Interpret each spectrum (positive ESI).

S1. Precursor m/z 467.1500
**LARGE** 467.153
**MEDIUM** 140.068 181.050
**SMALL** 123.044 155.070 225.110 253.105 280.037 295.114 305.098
Best ion formula, uncertain: C20H28NaO11+. This scan alone may not settle the call. Confidence 0.56. Observed at 1.2 min.
Peak assignments: 467.153 precursor; 305.098 C14H18NaO6+; 295.114 C13H20NaO6+; 253.105 C11H18NaO5+; 225.110 C10H18NaO4+; 181.050 C9H9O4+; 155.070 C8H11O3+; 123.044 C7H7O2+
Candidates for C20H28O11 [M+Na]+, with the chance of each: C=CC1C(OC2OC(CO)C(O)C(O)C2O)OC=C(C(=O)OC)C1C=CCC(=O)OC, p=11%; none of these, p=89%

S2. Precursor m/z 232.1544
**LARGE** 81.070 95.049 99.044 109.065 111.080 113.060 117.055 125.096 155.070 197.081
Best ion formula, uncertain: C11H22NO4+. Confidence 0.83. Observed at 1.2 min.
Peak assignments: 155.070 C8H11O3+; 117.055 C5H9O3+; 113.060 C6H9O2+; 111.080 C7H11O+; 109.065 C7H9O+; 99.044 C5H7O2+; 95.049 C6H7O+; 81.070 C6H9+

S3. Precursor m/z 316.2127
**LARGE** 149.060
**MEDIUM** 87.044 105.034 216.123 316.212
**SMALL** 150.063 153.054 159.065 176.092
Likely formula C16H29NO5 ([M+H]+, ion C16H30NO5+). This scan alone may not settle the call. Confidence 0.83. Observed at 1.2 min.
Peak assignments: 316.212 precursor; 216.123 C10H18NO4+; 176.092 C7H14NO4+; 159.065 C7H11O4+; 153.054 C8H9O3+; 149.060 C9H9O2+; 105.034 C7H5O+; 87.044 C4H7O2+
Candidates for C16H29NO5 [M+H]+, with the chance of each: COC(=O)CCC(=O)OCCN1C(C)(C)CC(O)CC1(C)C, p=40%; C=C(CC(=O)OC)OOCCN1C(C)(C)CC(O)CC1(C)C, p=5%; COC(=O)CCC(=O)OCCN1C(C)(C)CCC(O)C1(C)C, p=3%; none of these, p=52%

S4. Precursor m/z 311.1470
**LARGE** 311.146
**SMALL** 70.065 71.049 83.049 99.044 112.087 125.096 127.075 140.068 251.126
Precursor loses C2H4O2 to 251.126. Fragments with one fitting formula: 99.044 C5H7O2+, 71.049 C4H7O+, 70.065 C4H8N+. Commonly read as 70.065 (proline immonium), though other structures fit. Observed at 1.2 min.

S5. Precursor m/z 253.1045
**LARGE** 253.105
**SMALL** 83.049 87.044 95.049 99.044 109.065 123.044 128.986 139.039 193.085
Likely formula C11H18O5 ([M+Na]+, ion C11H18NaO5+). This scan alone may not settle the call. Confidence 0.87. Observed at 1.3 min.
Peak assignments: 253.105 precursor; 193.085 C11H13O3+; 139.039 C7H7O3+; 123.044 C7H7O2+; 109.065 C7H9O+; 99.044 C5H7O2+; 95.049 C6H7O+; 87.044 C4H7O2+; 83.049 C5H7O+

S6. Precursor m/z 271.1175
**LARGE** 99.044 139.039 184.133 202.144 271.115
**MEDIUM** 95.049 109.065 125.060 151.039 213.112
Precursor loses C6H10O4 to 125.060, C6H10O5 to 109.065. Observed at 1.3 min.

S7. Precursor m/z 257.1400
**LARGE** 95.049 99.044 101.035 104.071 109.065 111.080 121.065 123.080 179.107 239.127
Unknown. Observed at 1.4 min.

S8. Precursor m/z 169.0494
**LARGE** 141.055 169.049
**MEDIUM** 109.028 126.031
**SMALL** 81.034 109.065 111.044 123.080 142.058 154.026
Likely formula C8H8O4 ([M+H]+, ion C8H9O4+). Confidence 0.83. Observed at 1.4 min.
Peak assignments: 169.049 precursor; 141.055 C7H9O3+; 126.031 C6H6O3+•; 111.044 C6H7O2+; 109.028 C6H5O2+; 81.034 C5H5O+
Candidates for C8H8O4 [M+H]+, with the chance of each: 2,6-Dimethoxyquinone, COC1=CC(=O)C=C(OC)C1=O, p=30%; 2,5-Dimethoxy-1,4-benzoquinone, COC1=CC(=O)C(OC)=CC1=O, p=17%; 4,5-dimethoxycyclohexa-3,5-diene-1,2-dione, COC1=CC(=O)C(=O)C=C1OC, p=9%; 3,5-dimethoxycyclohexa-3,5-diene-1,2-dione, COC1=CC(=O)C(=O)C(OC)=C1, p=5%; none of these, p=39%

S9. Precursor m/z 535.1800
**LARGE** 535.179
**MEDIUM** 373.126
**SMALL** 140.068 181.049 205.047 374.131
Best ion formula, uncertain: C24H32NaO12+. This scan alone may not settle the call. Confidence 0.90. Observed at 1.4 min.
Peak assignments: 535.179 precursor; 373.126 C18H22NaO7+; 205.047 C9H10NaO4+; 181.049 C9H9O4+

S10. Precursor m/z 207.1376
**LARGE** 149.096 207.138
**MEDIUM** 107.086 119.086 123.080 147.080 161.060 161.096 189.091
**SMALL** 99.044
Likely formula C13H18O2 ([M+H]+, ion C13H19O2+). Confidence 0.75. Observed at 1.5 min.
Peak assignments: 207.138 precursor; 161.096 C11H13O+; 149.096 C10H13O+; 147.080 C10H11O+; 119.086 C9H11+; 107.086 C8H11+; 99.044 C5H7O2+

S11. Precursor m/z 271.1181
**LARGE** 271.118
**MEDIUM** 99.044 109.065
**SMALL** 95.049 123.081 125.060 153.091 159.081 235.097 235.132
Likely formula C13H18O6 ([M+H]+, ion C13H19O6+). This scan alone may not settle the call. Confidence 0.72. Observed at 1.5 min.
Peak assignments: 271.118 precursor; 235.097 C13H15O4+; 159.081 C11H11O+; 153.091 C9H13O2+; 125.060 C7H9O2+; 109.065 C7H9O+; 99.044 C5H7O2+; 95.049 C6H7O+
Candidates for C13H18O6 [M+H]+, with the chance of each: COC(=O)C1=COC(C)C(C=O)C1CC1OCCO1, p=22%; none of these, p=78%

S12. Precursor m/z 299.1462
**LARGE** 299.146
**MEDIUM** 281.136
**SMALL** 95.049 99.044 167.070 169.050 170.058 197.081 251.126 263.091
Precursor loses H2O to 281.136. Observed at 1.5 min.

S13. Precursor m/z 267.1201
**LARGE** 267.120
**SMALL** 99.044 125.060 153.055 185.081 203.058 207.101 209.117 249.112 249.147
Likely formula C12H20O5 ([M+Na]+, ion C12H20NaO5+). This scan alone may not settle the call. Confidence 0.70. Observed at 1.6 min.
Peak assignments: 267.120 precursor; 209.117 C12H17O3+; 207.101 C12H15O3+; 185.081 C9H13O4+; 153.055 C8H9O3+; 125.060 C7H9O2+; 99.044 C5H7O2+

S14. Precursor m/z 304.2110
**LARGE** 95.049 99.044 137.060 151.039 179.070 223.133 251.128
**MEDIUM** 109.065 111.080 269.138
Best ion formula, uncertain: C15H30NO5+. Another ion of the same compound would help confirm this. Confidence 0.82. Observed at 1.7 min.
Peak assignments: 223.133 C13H19O3+; 151.039 C8H7O3+; 137.060 C8H9O2+; 111.080 C7H11O+; 109.065 C7H9O+; 99.044 C5H7O2+; 95.049 C6H7O+

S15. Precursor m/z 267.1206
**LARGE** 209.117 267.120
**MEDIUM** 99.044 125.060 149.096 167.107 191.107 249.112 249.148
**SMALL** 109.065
Likely formula C12H20O5 ([M+Na]+, ion C12H20NaO5+). Confidence 0.86. Observed at 1.8 min.
Peak assignments: 267.120 precursor; 209.117 C12H17O3+; 191.107 C12H15O2+; 167.107 C10H15O2+; 149.096 C10H13O+; 125.060 C7H9O2+; 109.065 C7H9O+; 99.044 C5H7O2+

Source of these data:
Source: Homo sapiens
MS platform: Q Exactive
Material: oral cavity swab
Method: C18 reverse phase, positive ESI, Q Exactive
Extract: ethanol-water (9:1)
Time: day 4
